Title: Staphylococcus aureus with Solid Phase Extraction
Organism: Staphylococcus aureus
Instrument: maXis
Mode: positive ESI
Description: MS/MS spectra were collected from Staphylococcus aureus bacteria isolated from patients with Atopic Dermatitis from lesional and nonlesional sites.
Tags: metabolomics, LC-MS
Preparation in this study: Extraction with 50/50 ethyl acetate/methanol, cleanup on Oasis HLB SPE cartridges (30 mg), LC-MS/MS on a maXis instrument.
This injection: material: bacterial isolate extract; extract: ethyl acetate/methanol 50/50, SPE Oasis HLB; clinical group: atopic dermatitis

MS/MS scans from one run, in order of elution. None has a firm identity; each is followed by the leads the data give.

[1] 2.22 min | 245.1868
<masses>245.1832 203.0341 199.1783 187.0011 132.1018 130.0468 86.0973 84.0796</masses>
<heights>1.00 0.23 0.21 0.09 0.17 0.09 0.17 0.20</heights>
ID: C12H25N2O3+; most likely C12H24N2O3 as [M+H]+. No structure assigned. Likely class: Carboxylic acids and derivatives. (p = 0.73).
Possible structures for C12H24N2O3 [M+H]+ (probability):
  H-Leu-Ile-OH, CCC(C)C(NC(=O)C(N)CC(C)C)C(=O)O: 0.07
  Leucylleucine, CC(C)CC(N)C(=O)NC(CC(C)C)C(=O)O: 0.05
  CCCNC(C)C(=O)NC(C(=O)O)C(C)CC (in silico): 0.05
  H-Ile-Leu-OH, CCC(C)C(N)C(=O)NC(CC(C)C)C(=O)O: 0.04
  none of these: 0.79

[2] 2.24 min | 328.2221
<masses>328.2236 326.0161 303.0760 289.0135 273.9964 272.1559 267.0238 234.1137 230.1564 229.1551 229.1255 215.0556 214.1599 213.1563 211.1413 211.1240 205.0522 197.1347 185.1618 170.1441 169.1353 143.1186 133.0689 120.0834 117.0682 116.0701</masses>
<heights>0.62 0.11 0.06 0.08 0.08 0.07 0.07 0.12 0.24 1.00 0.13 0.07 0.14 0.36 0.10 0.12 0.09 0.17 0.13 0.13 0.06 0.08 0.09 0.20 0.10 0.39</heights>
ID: C16H30N3O4+; most likely C16H29N3O4 as [M+H]+. No structure assigned. (p = 0.82).
Possible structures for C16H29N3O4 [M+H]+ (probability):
  Val-Leu-Pro, CC(C)CC(NC(=O)C(N)C(C)C)C(=O)N1CCCC1C(=O)O: 0.18
  Val-Ile-Pro, CCC(C)C(NC(=O)C(N)C(C)C)C(=O)N1CCCC1C(=O)O: 0.11
  Diprotin B, CC(C)CC(NC(=O)C1CCCN1C(=O)C(N)C(C)C)C(=O)O: 0.07
  CCC(C)C(NC(=O)C1CCCN1C(=O)C(N)C(C)C)C(=O)O: 0.05
  Ile-Val-Pro, CCC(C)C(N)C(=O)NC(C(=O)N1CCCC1C(=O)O)C(C)C: 0.05
  none of these: 0.54

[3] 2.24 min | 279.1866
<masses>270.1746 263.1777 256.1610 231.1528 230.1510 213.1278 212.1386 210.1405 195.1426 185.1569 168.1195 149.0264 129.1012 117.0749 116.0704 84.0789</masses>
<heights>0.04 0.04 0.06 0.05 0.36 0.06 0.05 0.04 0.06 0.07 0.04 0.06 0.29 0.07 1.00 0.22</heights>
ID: Small ions: 116.0704 C5H10NO2+, 84.0789 C5H10N+. Commonly read as 84.0789 (lysine or pipecolate immonium), though other structures fit. Formula: undetermined. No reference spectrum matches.

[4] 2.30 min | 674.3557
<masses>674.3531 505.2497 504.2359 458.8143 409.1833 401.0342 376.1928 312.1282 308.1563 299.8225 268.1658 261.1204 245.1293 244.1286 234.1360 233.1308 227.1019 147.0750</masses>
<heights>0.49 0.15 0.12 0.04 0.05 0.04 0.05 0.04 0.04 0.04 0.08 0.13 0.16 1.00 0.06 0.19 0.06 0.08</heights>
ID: Best ion formula, uncertain: C32H48N7O9+. A better scan would help confirm this. (p = 0.63).
Possible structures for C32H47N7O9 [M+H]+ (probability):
  CC(N)C(=O)NC(C(=O)N1CCCC1C(=O)NC(Cc1ccc(O)cc1)C(=O)N1CCCC1C(=O)NC(CCC(N)=O)C(=O)O)C(C)C: 0.19
  none of these: 0.81

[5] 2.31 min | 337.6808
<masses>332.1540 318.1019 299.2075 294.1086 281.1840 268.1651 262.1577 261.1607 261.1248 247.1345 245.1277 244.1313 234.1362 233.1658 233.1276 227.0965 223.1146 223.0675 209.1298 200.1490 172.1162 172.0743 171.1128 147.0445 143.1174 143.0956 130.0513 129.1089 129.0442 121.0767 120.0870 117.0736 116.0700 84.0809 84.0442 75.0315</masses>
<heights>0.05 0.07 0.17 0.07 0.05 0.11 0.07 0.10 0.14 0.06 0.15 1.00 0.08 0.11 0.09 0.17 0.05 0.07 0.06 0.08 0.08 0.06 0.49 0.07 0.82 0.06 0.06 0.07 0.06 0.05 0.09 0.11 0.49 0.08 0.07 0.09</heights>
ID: Small ions: 116.0700 C5H10NO2+, 84.0809 C5H10N+. Formula: undetermined. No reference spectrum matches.

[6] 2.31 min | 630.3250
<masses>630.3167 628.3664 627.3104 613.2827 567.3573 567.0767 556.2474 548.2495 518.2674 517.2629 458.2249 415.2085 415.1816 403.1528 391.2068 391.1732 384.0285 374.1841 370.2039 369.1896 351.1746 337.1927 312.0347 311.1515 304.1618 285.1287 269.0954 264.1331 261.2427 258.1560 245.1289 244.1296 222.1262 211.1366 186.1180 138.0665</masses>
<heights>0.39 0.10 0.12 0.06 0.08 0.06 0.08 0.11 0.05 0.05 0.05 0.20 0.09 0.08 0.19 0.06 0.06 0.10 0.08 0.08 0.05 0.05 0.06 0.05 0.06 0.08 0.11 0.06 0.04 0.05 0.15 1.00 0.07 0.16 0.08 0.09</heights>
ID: C30H44N7O8+; most likely C30H43N7O8 as [M+H]+. No structure assigned. Likely class: Polypeptides. A better scan would help confirm this. (p = 0.92).
Possible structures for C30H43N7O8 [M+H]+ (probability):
  NCCCCC(NC(=O)C1CCC(=O)N1)C(=O)NC(Cc1ccccc1)C(=O)N1CCCC1C(=O)NC(CCC(N)=O)C(=O)O (in silico): 0.21
  none of these: 0.79

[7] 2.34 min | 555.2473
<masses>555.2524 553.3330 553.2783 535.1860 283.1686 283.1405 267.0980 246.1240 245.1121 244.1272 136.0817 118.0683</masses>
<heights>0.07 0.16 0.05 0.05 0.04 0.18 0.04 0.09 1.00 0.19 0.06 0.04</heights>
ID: C28H35N4O8+; most likely C28H34N4O8 as [M+H]+. No structure assigned. A better scan would help confirm this. (p = 0.88).
Possible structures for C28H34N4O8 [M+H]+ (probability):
  NC(Cc1ccccc1)C(=O)NC(Cc1ccc(O)cc1)C(=O)N1CCCC1C(=O)NC(CCC(=O)O)C(=O)O (in silico): 0.16
  none of these: 0.84

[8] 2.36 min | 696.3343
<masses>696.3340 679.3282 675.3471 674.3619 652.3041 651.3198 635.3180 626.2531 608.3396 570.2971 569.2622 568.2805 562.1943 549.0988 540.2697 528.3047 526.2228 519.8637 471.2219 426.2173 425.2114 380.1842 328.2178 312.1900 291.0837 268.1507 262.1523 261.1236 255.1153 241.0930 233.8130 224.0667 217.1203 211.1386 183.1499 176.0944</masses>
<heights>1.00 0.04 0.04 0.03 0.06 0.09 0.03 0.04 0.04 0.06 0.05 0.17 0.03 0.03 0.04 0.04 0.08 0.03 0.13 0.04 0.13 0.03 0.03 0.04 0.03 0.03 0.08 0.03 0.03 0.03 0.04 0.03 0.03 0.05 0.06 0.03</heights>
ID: C32H47N7NaO9+; most likely C32H47N7O9 as [M+Na]+. No structure assigned. Another ion of the same compound would help confirm this. (p = 0.85)

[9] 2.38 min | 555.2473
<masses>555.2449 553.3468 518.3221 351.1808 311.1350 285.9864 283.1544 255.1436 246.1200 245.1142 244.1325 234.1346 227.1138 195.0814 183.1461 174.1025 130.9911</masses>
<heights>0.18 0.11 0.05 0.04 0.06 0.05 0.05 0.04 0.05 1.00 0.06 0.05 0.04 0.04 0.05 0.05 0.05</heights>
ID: C28H35N4O8+; most likely C28H34N4O8 as [M+H]+. No structure assigned. A better scan would help confirm this. (p = 0.93).
Possible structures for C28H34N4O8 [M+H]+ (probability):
  NC(Cc1ccccc1)C(=O)NC(Cc1ccc(O)cc1)C(=O)N1CCCC1C(=O)NC(CCC(=O)O)C(=O)O (in silico): 0.18
  NC(Cc1ccc(O)cc1)C(=O)NC(Cc1ccccc1)C(=O)N1CCCC1C(=O)NC(CCC(=O)O)C(=O)O (in silico): 0.03
  none of these: 0.79

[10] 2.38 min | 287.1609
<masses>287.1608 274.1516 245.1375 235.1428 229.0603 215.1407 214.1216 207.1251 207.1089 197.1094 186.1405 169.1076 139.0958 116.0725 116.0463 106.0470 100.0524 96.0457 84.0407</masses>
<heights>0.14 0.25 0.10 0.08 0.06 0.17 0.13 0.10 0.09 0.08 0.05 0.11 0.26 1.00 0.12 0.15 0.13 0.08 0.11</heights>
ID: Best ion formula, uncertain: C13H23N2O5+. A better scan would help confirm this. Much of the strong signal is not assigned to this ion.

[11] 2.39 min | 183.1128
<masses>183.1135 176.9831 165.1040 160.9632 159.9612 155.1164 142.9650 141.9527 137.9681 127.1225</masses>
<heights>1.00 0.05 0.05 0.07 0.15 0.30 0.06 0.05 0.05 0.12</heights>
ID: Losses from the precursor: CO to 155.1164. Best ion formula, uncertain: C9H15N2O2+.

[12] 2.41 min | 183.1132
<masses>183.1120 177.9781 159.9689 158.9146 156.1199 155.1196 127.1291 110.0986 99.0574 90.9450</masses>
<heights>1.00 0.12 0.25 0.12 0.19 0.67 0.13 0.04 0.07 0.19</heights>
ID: Losses from the precursor: CO to 155.1196. Ion formula C9H15N2O2+; adduct and structure open. A better scan would help confirm this.

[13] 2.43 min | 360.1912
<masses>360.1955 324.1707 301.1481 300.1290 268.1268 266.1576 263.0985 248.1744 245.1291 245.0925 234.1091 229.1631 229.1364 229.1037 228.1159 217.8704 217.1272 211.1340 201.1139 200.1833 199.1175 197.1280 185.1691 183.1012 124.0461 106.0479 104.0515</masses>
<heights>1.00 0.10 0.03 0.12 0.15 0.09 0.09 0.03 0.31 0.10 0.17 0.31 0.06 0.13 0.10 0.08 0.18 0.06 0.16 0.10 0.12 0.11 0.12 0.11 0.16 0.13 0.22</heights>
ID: Losses from the precursor: 2 H2O to 324.1707. Small ions: 106.0479 C3H8NO3+. Formula: undetermined. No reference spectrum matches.

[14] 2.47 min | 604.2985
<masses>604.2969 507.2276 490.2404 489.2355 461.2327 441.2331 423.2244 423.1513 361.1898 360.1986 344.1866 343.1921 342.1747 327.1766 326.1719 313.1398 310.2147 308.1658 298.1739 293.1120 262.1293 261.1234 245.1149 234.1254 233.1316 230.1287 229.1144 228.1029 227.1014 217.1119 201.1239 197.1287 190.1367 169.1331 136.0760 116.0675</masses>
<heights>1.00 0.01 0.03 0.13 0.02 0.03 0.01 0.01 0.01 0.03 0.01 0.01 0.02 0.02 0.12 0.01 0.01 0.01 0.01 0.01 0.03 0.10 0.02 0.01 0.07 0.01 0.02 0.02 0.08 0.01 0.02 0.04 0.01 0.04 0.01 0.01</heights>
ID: [M+H]+ of C29H41N5O9; probably beta-casochemotide-1, CC(C)C(NC(=O)C1CCCN1C(=O)C(N)Cc1ccc(O)cc1)C(=O)NC(CCC(=O)O)C(=O)N1CCCC1C(=O)O or a near isomer. (p = 0.72).
Possible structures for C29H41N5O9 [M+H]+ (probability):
  beta-casochemotide-1, CC(C)C(NC(=O)C1CCCN1C(=O)C(N)Cc1ccc(O)cc1)C(=O)NC(CCC(=O)O)C(=O)N1CCCC1C(=O)O: 0.72
  none of these: 0.28

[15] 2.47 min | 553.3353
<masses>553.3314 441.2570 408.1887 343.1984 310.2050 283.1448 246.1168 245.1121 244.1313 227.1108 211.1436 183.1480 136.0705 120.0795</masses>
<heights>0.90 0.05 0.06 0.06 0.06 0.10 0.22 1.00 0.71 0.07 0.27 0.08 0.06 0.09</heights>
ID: Best ion formula, uncertain: C26H45N6O7+. A better scan would help confirm this. (p = 0.73).
Possible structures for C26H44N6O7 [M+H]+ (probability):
  CC(C)CC(N)C(=O)N1CCCC1C(=O)NC(C(=O)N1CCCC1C(=O)NC(CCC(N)=O)C(=O)O)C(C)C: 0.27
  none of these: 0.73
